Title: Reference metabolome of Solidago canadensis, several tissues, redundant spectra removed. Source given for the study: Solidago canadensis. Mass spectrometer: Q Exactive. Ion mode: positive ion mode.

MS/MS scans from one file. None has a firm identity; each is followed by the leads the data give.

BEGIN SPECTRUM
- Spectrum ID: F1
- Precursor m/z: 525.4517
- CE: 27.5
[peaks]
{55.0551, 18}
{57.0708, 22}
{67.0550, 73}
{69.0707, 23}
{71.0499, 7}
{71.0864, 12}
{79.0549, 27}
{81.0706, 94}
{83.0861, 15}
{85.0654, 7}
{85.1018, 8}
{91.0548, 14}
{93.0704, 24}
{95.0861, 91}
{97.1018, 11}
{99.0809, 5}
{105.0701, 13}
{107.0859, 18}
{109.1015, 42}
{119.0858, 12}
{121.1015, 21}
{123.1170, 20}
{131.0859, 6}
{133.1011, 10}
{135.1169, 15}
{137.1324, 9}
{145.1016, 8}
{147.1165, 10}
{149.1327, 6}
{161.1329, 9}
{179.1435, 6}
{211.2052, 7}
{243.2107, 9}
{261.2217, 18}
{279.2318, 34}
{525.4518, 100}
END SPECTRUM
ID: Fragments with one fitting formula: 161.1329 C12H17+, 149.1327 C11H17+, 145.1016 C11H13+, 137.1324 C10H17+, 135.1169 C10H15+, 133.1011 C10H13+, 131.0859 C10H11+, 123.1170 C9H15+, 121.1015 C9H13+, 119.0858 C9H11+, 109.1015 C8H13+, 107.0859 C8H11+, 105.0701 C8H9+, 99.0809 C6H11O+, 97.1018 C7H13+, 95.0861 C7H11+, 93.0704 C7H9+, 91.0548 C7H7+, 85.1018 C6H13+, 85.0654 C5H9O+, 83.0861 C6H11+, 81.0706 C6H9+, 79.0549 C6H7+, 71.0499 C4H7O+.

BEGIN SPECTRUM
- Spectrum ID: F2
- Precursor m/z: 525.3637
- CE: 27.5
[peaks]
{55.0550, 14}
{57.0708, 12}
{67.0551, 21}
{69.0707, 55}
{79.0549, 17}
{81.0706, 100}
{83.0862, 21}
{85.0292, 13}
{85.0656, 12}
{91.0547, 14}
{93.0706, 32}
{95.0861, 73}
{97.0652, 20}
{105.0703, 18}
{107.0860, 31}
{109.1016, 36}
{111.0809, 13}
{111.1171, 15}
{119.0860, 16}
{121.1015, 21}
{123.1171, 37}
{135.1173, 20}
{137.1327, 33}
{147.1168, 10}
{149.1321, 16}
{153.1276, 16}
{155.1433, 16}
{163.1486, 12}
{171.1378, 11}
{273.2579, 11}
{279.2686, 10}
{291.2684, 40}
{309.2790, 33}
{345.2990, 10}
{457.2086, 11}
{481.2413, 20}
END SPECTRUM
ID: Fragments with one fitting formula: 163.1486 C12H19+, 155.1433 C10H19O+, 153.1276 C10H17O+, 147.1168 C11H15+, 137.1327 C10H17+, 135.1173 C10H15+, 123.1171 C9H15+, 121.1015 C9H13+, 119.0860 C9H11+, 111.1171 C8H15+, 111.0809 C7H11O+, 109.1016 C8H13+, 107.0860 C8H11+, 105.0703 C8H9+, 97.0652 C6H9O+, 95.0861 C7H11+, 93.0706 C7H9+, 91.0547 C7H7+, 85.0292 C4H5O2+, 83.0862 C6H11+, 81.0706 C6H9+, 79.0549 C6H7+.

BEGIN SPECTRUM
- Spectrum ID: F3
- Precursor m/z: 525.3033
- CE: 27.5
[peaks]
{67.0548, 1}
{69.0342, 1}
{69.0705, 1}
{79.0549, 1} "C6H7+"
{81.0339, 1} "C5H5O+"
{81.0705, 2} "C6H9+"
{85.0289, 1} "C4H5O2+"
{91.0546, 1} "C7H7+"
{93.0704, 1}
{95.0860, 1}
{97.0289, 1}
{97.0651, 1}
{99.0449, 1}
{107.0860, 1}
{109.0286, 1}
{119.0854, 1}
{120.0813, 1}
{122.0368, 1}
{133.1011, 1}
{137.0597, 23} "C8H9O2+"
{138.0631, 9}
{145.0279, 1}
{147.0440, 1}
{163.0389, 1}
{177.0545, 1}
{181.0860, 3} "C10H13O3+"
{182.0898, 2}
{203.0526, 2} "C6H12NaO6+"
{259.0972, 1}
{289.0521, 1}
{345.2400, 8} "C20H34NaO3+"
{363.2511, 2} "C20H36NaO4+"
{437.2492, 3}
{439.2289, 3}
{481.2425, 1}
{525.3029, 100} "precursor"
END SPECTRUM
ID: Best ion formula, uncertain: C26H46NaO9+.

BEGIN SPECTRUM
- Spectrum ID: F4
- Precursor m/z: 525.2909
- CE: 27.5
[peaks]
{55.0552, 4} "C4H7+"
{57.0342, 4}
{67.0548, 3}
{69.0343, 19} "C4H5O+"
{69.0707, 7} "C5H9+"
{79.0547, 3}
{81.0706, 11} "C6H9+"
{83.0862, 4} "C6H11+"
{85.0290, 15} "C4H5O2+"
{85.0653, 3}
{87.0447, 12} "C4H7O2+"
{93.0704, 7} "C7H9+"
{95.0861, 23} "C7H11+"
{97.0289, 20} "C5H5O2+"
{97.1018, 5} "C7H13+"
{99.0809, 12} "C6H11O+"
{105.0700, 3}
{107.0859, 23} "C8H11+"
{109.1014, 4} "C8H13+"
{111.0807, 4} "C7H11O+"
{115.0393, 19} "C5H7O3+"
{121.1015, 37} "C9H13+"
{125.0960, 6} "C8H13O+"
{127.0397, 4} "C6H7O3+"
{133.0497, 21} "C5H9O4+"
{135.1169, 7} "C10H15+"
{137.0594, 3}
{137.1330, 4} "C10H17+"
{145.0494, 4} "C6H9O4+"
{149.1324, 3}
{177.0549, 6} "C10H9O3+"
{177.1639, 100} "C13H21+"
{195.1744, 36} "C13H23O+"
{213.1849, 40} "C13H25O2+"
{479.1339, 3}
{507.1281, 5}
END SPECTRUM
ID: C24H45O12+; most likely C24H44O12 as [M+H]+. No structure assigned. Likely class: Prenol lipids.

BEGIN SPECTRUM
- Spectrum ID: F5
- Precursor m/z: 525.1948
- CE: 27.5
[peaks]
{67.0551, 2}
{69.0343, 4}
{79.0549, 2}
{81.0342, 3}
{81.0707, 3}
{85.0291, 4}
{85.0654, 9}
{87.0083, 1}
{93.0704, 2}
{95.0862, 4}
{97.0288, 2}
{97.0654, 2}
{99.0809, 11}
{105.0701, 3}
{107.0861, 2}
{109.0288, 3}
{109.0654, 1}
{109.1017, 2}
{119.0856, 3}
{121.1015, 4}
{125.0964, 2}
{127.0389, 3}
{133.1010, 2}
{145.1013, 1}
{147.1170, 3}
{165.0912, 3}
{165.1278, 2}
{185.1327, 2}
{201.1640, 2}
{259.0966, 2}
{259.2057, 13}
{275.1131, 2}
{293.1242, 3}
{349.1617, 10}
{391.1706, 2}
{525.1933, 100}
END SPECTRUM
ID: Fragments with one fitting formula: 165.1278 C11H17O+, 147.1170 C11H15+, 145.1013 C11H13+, 133.1010 C10H13+, 125.0964 C8H13O+, 121.1015 C9H13+, 119.0856 C9H11+, 109.1017 C8H13+, 109.0654 C7H9O+, 109.0288 C6H5O2+, 107.0861 C8H11+, 105.0701 C8H9+, 99.0809 C6H11O+, 97.0654 C6H9O+, 97.0288 C5H5O2+, 95.0862 C7H11+, 93.0704 C7H9+, 87.0083 C3H3O3+, 85.0654 C5H9O+, 85.0291 C4H5O2+, 81.0342 C5H5O+, 79.0549 C6H7+, 69.0343 C4H5O+. Tentative formulas, best first: C23H34NaO12+ (92% of fragment height); C29H33O7S+ (88% of fragment height).

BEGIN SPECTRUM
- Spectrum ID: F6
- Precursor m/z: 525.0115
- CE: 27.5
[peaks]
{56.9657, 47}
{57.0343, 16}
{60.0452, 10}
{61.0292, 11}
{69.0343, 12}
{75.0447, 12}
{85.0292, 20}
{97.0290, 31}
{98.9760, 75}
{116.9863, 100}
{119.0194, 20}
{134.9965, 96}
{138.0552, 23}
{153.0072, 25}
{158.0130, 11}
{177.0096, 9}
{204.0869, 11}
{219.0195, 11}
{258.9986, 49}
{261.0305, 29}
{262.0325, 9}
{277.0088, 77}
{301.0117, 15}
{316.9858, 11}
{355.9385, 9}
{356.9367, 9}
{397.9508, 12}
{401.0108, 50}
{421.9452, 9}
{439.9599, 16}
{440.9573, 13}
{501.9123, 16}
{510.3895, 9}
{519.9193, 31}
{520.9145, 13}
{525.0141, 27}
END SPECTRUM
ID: Fragments with one fitting formula: 138.0552 C7H8NO2+, 97.0290 C5H5O2+, 85.0292 C4H5O2+, 75.0447 C3H7O2+, 61.0292 C2H5O2+.

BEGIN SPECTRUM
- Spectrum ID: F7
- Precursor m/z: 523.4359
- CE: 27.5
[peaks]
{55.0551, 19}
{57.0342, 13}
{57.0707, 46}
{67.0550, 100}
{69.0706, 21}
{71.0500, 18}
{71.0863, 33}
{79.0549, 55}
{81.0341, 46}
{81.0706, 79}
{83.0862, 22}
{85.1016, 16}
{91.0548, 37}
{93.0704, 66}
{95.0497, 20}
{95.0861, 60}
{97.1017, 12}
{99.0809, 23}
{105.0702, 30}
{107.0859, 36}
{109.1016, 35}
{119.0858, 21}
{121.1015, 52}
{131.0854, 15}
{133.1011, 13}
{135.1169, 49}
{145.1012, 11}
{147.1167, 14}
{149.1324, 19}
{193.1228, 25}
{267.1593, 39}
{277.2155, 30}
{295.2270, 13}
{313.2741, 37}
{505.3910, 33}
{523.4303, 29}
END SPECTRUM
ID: Fragments with one fitting formula: 149.1324 C11H17+, 147.1167 C11H15+, 145.1012 C11H13+, 135.1169 C10H15+, 133.1011 C10H13+, 131.0854 C10H11+, 121.1015 C9H13+, 119.0858 C9H11+, 109.1016 C8H13+, 107.0859 C8H11+, 105.0702 C8H9+, 99.0809 C6H11O+, 97.1017 C7H13+, 95.0861 C7H11+, 95.0497 C6H7O+, 93.0704 C7H9+, 91.0548 C7H7+, 85.1016 C6H13+, 83.0862 C6H11+, 81.0706 C6H9+, 81.0341 C5H5O+, 79.0549 C6H7+, 69.0706 C5H9+, 57.0342 C3H5O+.

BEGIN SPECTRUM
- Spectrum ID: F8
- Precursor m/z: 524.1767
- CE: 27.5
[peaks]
{65.0393, 2}
{69.0342, 3}
{81.0343, 4} "C5H5O+"
{81.0706, 2}
{85.0291, 8} "C4H5O2+"
{87.0083, 2}
{91.0548, 100} "C7H7+"
{95.0860, 2}
{97.0290, 7} "C5H5O2+"
{100.1126, 4}
{105.0188, 2}
{109.0289, 2}
{127.0391, 6} "C6H7O3+"
{145.0500, 3}
{151.0391, 17} "C8H7O3+"
{193.0500, 2}
{210.1494, 2}
{217.0501, 2}
{241.0855, 2}
{259.0616, 3}
{259.0972, 9} "C15H15O4+"
{363.0716, 2}
{399.0927, 3}
END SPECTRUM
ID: Best ion formula, uncertain: C24H30NO12+.

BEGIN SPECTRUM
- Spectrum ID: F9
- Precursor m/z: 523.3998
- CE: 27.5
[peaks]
{55.0551, 10} "C4H7+"
{57.0344, 6} "C3H5O+"
{57.0708, 30} "C4H9+"
{67.0551, 19} "C5H7+"
{69.0707, 7} "C5H9+"
{71.0863, 18} "C5H11+"
{79.0549, 11} "C6H7+"
{81.0342, 30} "C5H5O+"
{81.0706, 24} "C6H9+"
{83.0499, 5} "C5H7O+"
{83.0862, 17} "C6H11+"
{85.0291, 15} "C4H5O2+"
{85.1018, 10} "C6H13+"
{91.0548, 13} "C7H7+"
{93.0705, 7} "C7H9+"
{95.0497, 10} "C6H7O+"
{95.0861, 19} "C7H11+"
{97.1017, 6} "C7H13+"
{105.0704, 10} "C8H9+"
{109.1016, 8} "C8H13+"
{111.0808, 4} "C7H11O+"
{119.0859, 8} "C9H11+"
{121.1015, 5} "C9H13+"
{123.1170, 4} "C9H15+"
{129.0700, 4} "C10H9+"
{131.0857, 4} "C10H11+"
{147.1168, 7} "C11H15+"
{157.1012, 6} "C12H13+"
{175.1117, 6} "C12H15O+"
{193.1225, 25} "C12H17O2+"
{211.1330, 36} "C12H19O3+"
{239.2367, 4} "C16H31O+"
{267.1593, 7} "C15H23O4+"
{313.2737, 6} "C19H37O3+"
{505.3909, 4} "C31H53O5+ loss of H2O"
{523.3995, 100} "precursor"
END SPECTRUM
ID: Best ion formula, uncertain: C31H55O6+.

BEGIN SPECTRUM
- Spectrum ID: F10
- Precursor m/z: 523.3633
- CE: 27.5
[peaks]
{55.0551, 69} "C4H7+"
{57.0343, 13} "C3H5O+"
{57.0705, 12} "C4H9+"
{67.0550, 99} "C5H7+"
{69.0705, 21} "C5H9+"
{79.0549, 63} "C6H7+"
{81.0340, 11} "C5H5O+"
{81.0706, 68} "C6H9+"
{83.0861, 52} "C6H11+"
{91.0547, 29} "C7H7+"
{93.0703, 47} "C7H9+"
{95.0497, 11} "C6H7O+"
{95.0861, 55} "C7H11+"
{97.1016, 79} "C7H13+"
{105.0702, 30} "C8H9+"
{107.0859, 53} "C8H11+"
{109.1016, 30} "C8H13+"
{119.0856, 26} "C9H11+"
{121.1011, 17} "C9H13+"
{125.0962, 79} "C8H13O+"
{131.0855, 20} "C10H11+"
{133.1017, 19} "C10H13+"
{135.1169, 21} "C10H15+"
{153.0897, 11}
{159.1167, 12} "C12H15+"
{172.9523, 27}
{189.1124, 45} "C9H17O4+"
{190.9628, 16}
{227.1283, 65} "C12H19O4+"
{245.1385, 100} "C12H21O5+"
{261.2214, 61} "C18H29O+"
{267.1581, 12}
{313.2752, 14} "C19H37O3+"
{335.2581, 82} "C21H35O3+"
{487.3398, 16}
{505.3509, 27}
END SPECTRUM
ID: Best ion formula, uncertain: C30H51O7+.

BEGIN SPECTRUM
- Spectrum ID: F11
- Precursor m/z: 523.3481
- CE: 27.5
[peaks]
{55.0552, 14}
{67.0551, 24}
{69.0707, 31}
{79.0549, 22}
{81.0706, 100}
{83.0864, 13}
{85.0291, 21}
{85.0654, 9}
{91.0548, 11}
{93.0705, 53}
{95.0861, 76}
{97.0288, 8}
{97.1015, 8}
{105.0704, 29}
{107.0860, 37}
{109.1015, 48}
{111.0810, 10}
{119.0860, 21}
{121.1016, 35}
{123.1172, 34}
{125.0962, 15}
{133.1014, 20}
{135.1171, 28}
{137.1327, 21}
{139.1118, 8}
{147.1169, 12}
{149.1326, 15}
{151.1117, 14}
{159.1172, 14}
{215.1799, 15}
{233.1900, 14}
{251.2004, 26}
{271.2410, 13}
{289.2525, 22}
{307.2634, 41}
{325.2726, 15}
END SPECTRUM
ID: Tentative formulas, best first: C26H51O10+ (81% of fragment height). If right, neutral C26H50O10, [M+H]+. If C26H51O10+: main product ions: 251.2004 C16H27O2+, 233.1900 C16H25O+, 215.1799 C16H23+, 159.1172 C12H15+, 151.1117 C10H15O+, 149.1326 C11H17+, 147.1169 C11H15+, 139.1118 C9H15O+, 137.1327 C10H17+, 135.1171 C10H15+, 133.1014 C10H13+, 125.0962 C8H13O+, 123.1172 C9H15+, 121.1016 C9H13+, 119.0860 C9H11+, 111.0810 C7H11O+, 109.1015 C8H13+, 107.0860 C8H11+, 105.0704 C8H9+, 97.1015 C7H13+, 97.0288 C5H5O2+, 95.0861 C7H11+, 93.0705 C7H9+, 91.0548 C7H7+, 85.0654 C5H9O+, 85.0291 C4H5O2+, 83.0864 C6H11+, 81.0706 C6H9+, 79.0549 C6H7+, 69.0707 C5H9+, 67.0551 C5H7+, 55.0552 C4H7+.

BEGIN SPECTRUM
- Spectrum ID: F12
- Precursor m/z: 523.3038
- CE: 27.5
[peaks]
{55.0551, 6} "C4H7+"
{57.0708, 6} "C4H9+"
{69.0708, 5} "C5H9+"
{71.0866, 4} "C5H11+"
{79.0547, 4} "C6H7+"
{81.0705, 7} "C6H9+"
{83.0865, 3} "C6H11+"
{85.1024, 3} "C6H13+"
{91.0550, 5} "C7H7+"
{93.0710, 4} "C7H9+"
{95.0500, 5} "C6H7O+"
{95.0863, 9} "C7H11+"
{105.0705, 8} "C8H9+"
{107.0860, 5} "C8H11+"
{109.1016, 4} "C8H13+"
{111.0449, 3} "C6H7O2+"
{119.0788, 3}
{119.0858, 16} "C9H11+"
{121.1014, 6} "C9H13+"
{131.0854, 3} "C10H11+"
{133.1019, 8} "C10H13+"
{147.1176, 5} "C11H15+"
{157.1019, 3} "C12H13+"
{159.1176, 4} "C12H15+"
{174.8821, 3}
{175.0293, 3}
{193.1232, 4} "C12H17O2+"
{201.1624, 4}
{211.1328, 5} "C12H19O3+"
{299.2013, 9} "C20H27O2+"
{321.1830, 4} "C20H26NaO2+"
{421.2340, 27}
{423.2507, 16} "C25H36NaO4+"
{523.3036, 100} "precursor"
END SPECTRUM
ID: Best ion formula, uncertain: C30H44NaO6+.

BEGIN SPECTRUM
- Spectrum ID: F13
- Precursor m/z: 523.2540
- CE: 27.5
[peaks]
{67.0551, 7} "C5H7+"
{69.0344, 3}
{79.0549, 6} "C6H7+"
{81.0342, 4}
{81.0706, 6} "C6H9+"
{85.0291, 4} "C4H5O2+"
{91.0548, 11} "C7H7+"
{93.0704, 28} "C7H9+"
{95.0496, 4}
{95.0861, 4} "C7H11+"
{97.0286, 3}
{105.0703, 9} "C8H9+"
{107.0495, 6} "C7H7O+"
{107.0861, 4} "C8H11+"
{109.1016, 19} "C8H13+"
{119.0857, 7} "C9H11+"
{121.0650, 8} "C8H9O+"
{121.1014, 35} "C9H13+"
{127.0393, 3}
{131.0856, 3}
{135.0805, 5} "C9H11O+"
{137.0596, 3}
{147.0442, 4}
{149.0962, 20} "C10H13O+"
{161.0597, 3}
{163.0392, 10} "C9H7O3+"
{163.0756, 6} "C10H11O2+"
{167.0704, 11} "C9H11O3+"
{167.1066, 7} "C10H15O2+"
{179.0703, 7} "C10H11O3+"
{181.0859, 100} "C10H13O3+"
{195.1011, 5} "C11H15O3+"
{207.1014, 5} "C12H15O3+"
{213.1120, 10} "C11H17O4+"
{219.1018, 6} "C13H15O3+"
{225.1122, 8} "C12H17O4+"
END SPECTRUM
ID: Best ion formula, uncertain: C27H39O10+.

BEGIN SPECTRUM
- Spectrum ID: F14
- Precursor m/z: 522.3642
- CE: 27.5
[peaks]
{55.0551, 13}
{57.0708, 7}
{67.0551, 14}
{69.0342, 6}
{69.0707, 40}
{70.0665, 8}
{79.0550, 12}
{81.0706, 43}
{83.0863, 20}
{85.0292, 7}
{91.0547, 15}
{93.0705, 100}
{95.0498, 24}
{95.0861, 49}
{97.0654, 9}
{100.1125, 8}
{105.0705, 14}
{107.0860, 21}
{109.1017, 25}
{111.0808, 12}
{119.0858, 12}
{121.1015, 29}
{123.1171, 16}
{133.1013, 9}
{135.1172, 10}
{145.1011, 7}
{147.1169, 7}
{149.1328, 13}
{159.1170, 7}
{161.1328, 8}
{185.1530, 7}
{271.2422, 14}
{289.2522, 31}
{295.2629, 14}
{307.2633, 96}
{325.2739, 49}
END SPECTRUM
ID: Fragments with one fitting formula: 161.1328 C12H17+, 159.1170 C12H15+, 149.1328 C11H17+, 147.1169 C11H15+, 145.1011 C11H13+, 135.1172 C10H15+, 133.1013 C10H13+, 123.1171 C9H15+, 121.1015 C9H13+, 119.0858 C9H11+, 111.0808 C7H11O+, 109.1017 C8H13+, 107.0860 C8H11+, 105.0705 C8H9+, 100.1125 C6H14N+, 97.0654 C6H9O+, 95.0861 C7H11+, 95.0498 C6H7O+, 93.0705 C7H9+, 91.0547 C7H7+, 83.0863 C6H11+, 81.0706 C6H9+, 79.0550 C6H7+, 69.0342 C4H5O+.

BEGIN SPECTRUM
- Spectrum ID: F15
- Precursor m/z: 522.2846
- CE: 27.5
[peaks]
{55.0552, 10} "C4H7+"
{57.0344, 7} "C3H5O+"
{67.0551, 25} "C5H7+"
{69.0707, 16} "C5H9+"
{79.0550, 7} "C6H7+"
{81.0706, 25} "C6H9+"
{83.0862, 7} "C6H11+"
{86.0971, 7} "C5H12N+"
{88.0399, 7} "C3H6NO2+"
{91.0548, 4} "C7H7+"
{93.0704, 7} "C7H9+"
{95.0861, 19} "C7H11+"
{97.1017, 4}
{98.9847, 5} "H4O4P+"
{105.0704, 3}
{107.0860, 4} "C8H11+"
{109.1016, 7} "C8H13+"
{119.0861, 3}
{121.1014, 3}
{123.1171, 3}
{125.0001, 5} "C2H6O4P+"
{133.1015, 2}
{184.0736, 16} "C5H15NO4P+"
{185.0771, 7}
{186.0778, 4}
{337.2738, 100} "C21H37O3+"
END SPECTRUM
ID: Probably LPS 18:2, C24H44NO9P, as [M+H]+.
